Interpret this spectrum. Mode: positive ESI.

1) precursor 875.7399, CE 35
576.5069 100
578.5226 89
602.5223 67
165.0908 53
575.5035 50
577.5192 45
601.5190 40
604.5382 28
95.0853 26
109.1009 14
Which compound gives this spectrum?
Best ion formula, uncertain: C58H97O5+. What was isolated is the M+2 isotope of that ion. The spectrum may be mixed. Observed at 758 s.

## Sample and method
Organism or sample type: Homo sapiens
Instrument: Obitrap ID-X Tribrid
Sample: time: 834 days post-mortem; decomposition stage: Skeletonised; method: reversed-phase C18, positive ESI, lipidomics; clinical group: deceased body donor; material: tibial bone
Dataset: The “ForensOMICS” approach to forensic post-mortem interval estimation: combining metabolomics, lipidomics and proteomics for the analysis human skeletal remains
